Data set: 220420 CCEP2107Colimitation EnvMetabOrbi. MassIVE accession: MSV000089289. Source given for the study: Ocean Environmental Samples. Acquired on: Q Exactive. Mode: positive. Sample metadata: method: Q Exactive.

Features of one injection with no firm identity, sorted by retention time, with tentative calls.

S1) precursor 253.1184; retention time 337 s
253.1185 (48) = precursor
221.0933 (56) = C11H13N2O3+ (CH4O lost)
193.0844 (21)
163.1482 (30)
161.0711 (36) = C9H9N2O+ (C3H8O3 lost)
153.0911 (60) = C9H13O2+
139.0754 (22) = C8H11O2+
133.1012 (22)
125.0962 (25) = C8H13O+
121.1012 (42)
109.1013 (31) = C8H13+
107.0856 (100) = C8H11+
93.0699 (22) = C7H9+
83.0857 (64) = C6H11+
-> C12H17N2O4+; most likely C12H16N2O4 as [M+H]+. No structure assigned. Estimated probability 0.82.

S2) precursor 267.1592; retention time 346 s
249.1488 (55) = C15H21O3+ (H2O lost)
249.1124 (100)
231.1377 (36) = C15H19O2+ (2 H2O lost)
221.1536 (75) = C14H21O2+ (CH2O2 lost)
207.1017 (40) = C12H15O3+ (C3H8O lost)
203.1433 (84) = C14H19O+ (CH2O2 + H2O lost)
189.1274 (32) = C13H17O+ (C2H6O3 lost)
189.0912 (33) = C12H13O2+ (C3H10O2 lost)
175.1483 (44) = C13H19+ (C2H4O4 lost)
165.0912 (65) = C10H13O2+
147.0805 (33) = C10H11O+
145.1012 (33)
119.0856 (37) = C9H11+
107.0856 (35) = C8H11+
-> The ion is C15H23O4+. Estimated probability 1.00.

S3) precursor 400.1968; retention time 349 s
365.1962 (98)
365.1585 (73)
347.1855 (77)
347.1480 (51)
329.1747 (59)
319.1904 (100)
319.1537 (52) = C18H23O5+ (CH7NO3 lost)
301.1797 (55)
301.1433 (37) = C18H21O4+ (CH9NO4 lost)
293.1754 (35) = C17H25O4+
283.1696 (38)
133.0858 (53)
103.0390 (44) = C4H7O3+
89.0598 (80) = C4H9O2+
-> C19H30NO8+; most likely C19H26O8 as [M+NH4]+. No structure assigned. Estimated probability 0.95.

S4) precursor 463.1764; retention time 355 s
463.1755 (5) = precursor
419.1866 (67) = C20H33Cl2N2O3+ (CO2 lost)
189.0911 (8) = C12H13O2+
165.0466 (9) = C10H10Cl+
159.1493 (87) = C8H19N2O+
143.0856 (14) = C11H11+
129.0699 (7) = C10H9+
128.1070 (100) = C7H14NO+
86.0966 (53) = C5H12N+
86.0602 (6) = C4H8NO+
-> Tentative composition C21H33Cl2N2O5+. Estimated probability 0.72.

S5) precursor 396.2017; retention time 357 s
381.1920 (28)
381.1540 (68)
363.1815 (73)
363.1432 (100)
349.1282 (31)
345.1698 (58)
345.1326 (46)
335.1488 (56) = C18H23O6+ (C2H7NO lost)
327.1591 (30)
317.1749 (43) = C19H25O4+ (CH5NO3 lost)
317.1384 (56) = C18H21O5+ (C2H9NO2 lost)
303.1227 (36) = C17H19O5+ (C3H11NO2 lost)
299.1642 (34) = C19H23O3+ (CH7NO4 lost)
289.1435 (27) = C17H21O4+
-> C20H30NO7+; most likely C20H26O7 as [M+NH4]+. No structure assigned. Estimated probability 0.87.

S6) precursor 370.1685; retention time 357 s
353.1603 (54)
335.1856 (17)
335.1496 (83)
317.1391 (46)
307.1548 (42) = C17H23O5+ (CH5NS lost)
289.1440 (46) = C17H21O4+ (CH7NOS lost)
275.1283 (23) = C16H19O4+ (C2H9NOS lost)
271.1335 (22) = C17H19O3+ (CH9NO2S lost)
243.1381 (18) = C16H19O2+
229.1225 (19) = C15H17O2+
128.0529 (100) = C6H10NS+
109.0649 (18) = C7H9O+
94.0652 (18) = C6H8N+
84.0446 (81) = C4H6NO+
-> C18H28NO5S+; most likely C18H27NO5S as [M+H]+. No structure assigned. A better scan would help confirm this. Estimated probability 0.78.

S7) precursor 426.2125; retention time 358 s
409.1870 (14) = C21H29O8+ (NH3 lost)
409.1479 (10)
408.2306 (100)
391.1764 (29) = C21H27O7+ (H2O + NH3 lost)
391.1371 (13)
373.1655 (19) = C21H25O6+ (2 H2O + NH3 lost)
363.1816 (10) = C20H27O6+ (CH5NO2 lost)
363.1439 (10) = C19H23O7+ (C2H9NO lost)
345.1704 (20) = C20H25O5+ (CH7NO3 lost)
331.1548 (10) = C19H23O5+ (C2H9NO3 lost)
327.1598 (12) = C20H23O4+ (CH9NO4 lost)
153.1275 (9) = C10H17O+
99.0442 (65) = C5H7O2+
81.0701 (10) = C6H9+
-> C21H32NO8+; most likely C21H28O8 as [M+NH4]+. No structure assigned. Estimated probability 0.94.

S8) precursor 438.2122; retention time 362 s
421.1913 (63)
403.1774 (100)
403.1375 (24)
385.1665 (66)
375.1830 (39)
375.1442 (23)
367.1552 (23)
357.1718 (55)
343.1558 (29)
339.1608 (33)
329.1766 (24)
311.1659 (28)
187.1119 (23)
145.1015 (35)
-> The ion is C22H32NO8+.

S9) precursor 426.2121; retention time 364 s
409.1859 (44) = C21H29O8+ (NH3 lost)
391.1754 (78) = C21H27O7+ (H2O + NH3 lost)
373.1646 (50) = C21H25O6+ (2 H2O + NH3 lost)
345.1697 (50) = C20H25O5+ (CH7NO3 lost)
244.1415 (65)
243.1381 (55) = C16H19O2+
217.1224 (34) = C14H17O2+
215.1279 (43) = C11H19O4+
204.1215 (97)
203.1186 (100)
117.0547 (42) = C5H9O3+
99.0441 (81) = C5H7O2+
89.0598 (52) = C4H9O2+
81.0701 (33) = C6H9+
-> C21H32NO8+; most likely C21H28O8 as [M+NH4]+. No structure assigned. Estimated probability 0.98.

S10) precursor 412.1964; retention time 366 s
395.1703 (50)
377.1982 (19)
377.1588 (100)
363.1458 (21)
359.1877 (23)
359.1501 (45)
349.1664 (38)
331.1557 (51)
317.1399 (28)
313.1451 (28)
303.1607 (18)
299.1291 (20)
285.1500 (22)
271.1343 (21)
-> C20H30NO8+; most likely C20H26O8 as [M+NH4]+. No structure assigned.

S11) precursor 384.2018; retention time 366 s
367.2691 (30)
367.1761 (20) = C19H27O7+ (NH3 lost)
367.1381 (12)
349.1656 (36) = C19H25O6+ (H2O + NH3 lost)
349.1280 (14)
331.1547 (22) = C19H23O5+ (2 H2O + NH3 lost)
321.1703 (15) = C18H25O5+ (CH5NO2 lost)
321.1334 (10) = C17H21O6+ (C2H9NO lost)
303.1595 (18) = C18H23O4+ (CH7NO3 lost)
285.1489 (11) = C18H21O3+ (CH9NO4 lost)
175.1330 (39) = C9H19O3+
131.0704 (11) = C6H11O3+
117.0911 (100) = C6H13O2+
117.0547 (44) = C5H9O3+
-> C19H30NO7+; most likely C19H26O7 as [M+NH4]+. No structure assigned. Estimated probability 0.88.

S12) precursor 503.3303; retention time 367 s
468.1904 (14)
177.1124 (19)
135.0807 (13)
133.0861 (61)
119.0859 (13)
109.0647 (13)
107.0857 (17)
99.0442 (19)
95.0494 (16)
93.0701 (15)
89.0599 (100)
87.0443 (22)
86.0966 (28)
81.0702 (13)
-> Low-mass fragments fit 135.0807 C9H11O+, 119.0859 C9H11+, 109.0647 C7H9O+, 107.0857 C8H11+, 99.0442 C5H7O2+, 95.0494 C6H7O+, 93.0701 C7H9+, 89.0599 C4H9O2+, 87.0443 C4H7O2+, 86.0966 C5H12N+, 81.0702 C6H9+. No confident formula. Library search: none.

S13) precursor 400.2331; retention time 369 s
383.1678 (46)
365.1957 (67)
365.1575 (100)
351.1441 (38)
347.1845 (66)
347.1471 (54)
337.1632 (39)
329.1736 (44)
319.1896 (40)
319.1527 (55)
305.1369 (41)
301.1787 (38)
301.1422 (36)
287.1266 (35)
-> The ion is C20H34NO7+.

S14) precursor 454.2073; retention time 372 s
437.1804 (52) = C22H29O9+ (NH3 lost)
419.2146 (34)
419.1655 (100)
401.1992 (44)
401.1598 (50) = C22H25O7+ (2 H2O + NH3 lost)
391.1761 (38) = C21H27O7+ (CH5NO2 lost)
373.2041 (27)
373.1660 (61) = C21H25O6+ (CH7NO3 lost)
359.1502 (38) = C20H23O6+ (C2H9NO3 lost)
355.1923 (30)
355.1549 (33) = C21H23O5+ (CH9NO4 lost)
341.1394 (34) = C20H21O5+
313.1447 (35)
99.0441 (29) = C5H7O2+
-> C22H32NO9+; most likely C22H28O9 as [M+NH4]+. No structure assigned. Estimated probability 0.95.

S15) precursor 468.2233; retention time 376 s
451.2073 (42)
433.1878 (100)
415.1725 (67)
405.1984 (34)
401.1633 (26)
397.1612 (30)
387.1819 (54)
373.1654 (31) = C21H25O6+ (C2H9NO3 lost)
369.1699 (36) = C22H25O5+ (CH9NO4 lost)
355.1541 (34) = C21H23O5+
327.1591 (25) = C20H23O4+
135.0805 (26) = C9H11O+
119.0855 (26) = C9H11+
99.0442 (38) = C5H7O2+
-> C23H34NO9+; most likely C23H30O9 as [M+NH4]+. No structure assigned. Estimated probability 0.94.
